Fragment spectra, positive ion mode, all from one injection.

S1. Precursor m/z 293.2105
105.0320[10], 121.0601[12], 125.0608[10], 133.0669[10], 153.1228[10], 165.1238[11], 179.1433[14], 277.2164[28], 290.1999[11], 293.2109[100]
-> Tentative composition C18H29O3+. A better scan would help confirm this. Retention time: 5.9 min.

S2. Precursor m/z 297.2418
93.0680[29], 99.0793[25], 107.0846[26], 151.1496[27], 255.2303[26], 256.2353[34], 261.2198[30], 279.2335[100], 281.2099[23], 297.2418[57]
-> Tentative composition C18H33O3+. Some main peaks are unassigned, so the spectrum may be mixed. Retention time: 5.9 min.

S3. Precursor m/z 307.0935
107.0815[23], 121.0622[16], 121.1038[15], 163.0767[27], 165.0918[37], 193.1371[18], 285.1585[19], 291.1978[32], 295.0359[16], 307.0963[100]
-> Tentative composition C17H16NaO4+. A better scan would help confirm this. Some main peaks are unassigned, so the spectrum may be mixed. Retention time: 5.9 min.

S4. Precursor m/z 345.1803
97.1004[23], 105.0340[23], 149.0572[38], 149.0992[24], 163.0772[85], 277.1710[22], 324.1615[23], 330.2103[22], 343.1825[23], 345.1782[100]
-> Tentative composition C15H31NaO5P+. This ion alone may not settle the call. Some main peaks are unassigned, so the spectrum may be mixed. Retention time: 6.0 min.

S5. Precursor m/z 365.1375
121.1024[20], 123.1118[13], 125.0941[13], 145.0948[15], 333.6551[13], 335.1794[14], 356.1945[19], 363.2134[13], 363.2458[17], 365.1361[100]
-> Tentative composition C20H22NaO5+. This ion alone may not settle the call. Retention time: 6.0 min.

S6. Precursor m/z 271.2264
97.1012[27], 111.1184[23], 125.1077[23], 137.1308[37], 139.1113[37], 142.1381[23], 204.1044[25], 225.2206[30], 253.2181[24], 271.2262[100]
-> Tentative composition C16H31O3+. Some main peaks are unassigned, so the spectrum may be mixed. Retention time: 6.0 min.

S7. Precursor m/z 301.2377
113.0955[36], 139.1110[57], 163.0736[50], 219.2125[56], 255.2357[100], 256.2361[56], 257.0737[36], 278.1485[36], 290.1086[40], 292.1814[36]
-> Tentative composition C17H33O4+. Some main peaks are unassigned, so the spectrum may be mixed. Retention time: 6.0 min.

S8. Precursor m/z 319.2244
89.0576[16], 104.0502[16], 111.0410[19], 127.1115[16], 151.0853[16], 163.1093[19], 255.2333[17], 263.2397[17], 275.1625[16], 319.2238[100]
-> Tentative composition C18H32NaO3+. This ion alone may not settle the call. Some main peaks are unassigned, so the spectrum may be mixed. Retention time: 6.0 min.

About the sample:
Species: Homo sapiens
Instrument: maXis (Bruker Daltonics maXis series)
Preparation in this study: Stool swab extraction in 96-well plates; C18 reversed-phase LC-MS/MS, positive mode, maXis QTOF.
Material: human stool
Data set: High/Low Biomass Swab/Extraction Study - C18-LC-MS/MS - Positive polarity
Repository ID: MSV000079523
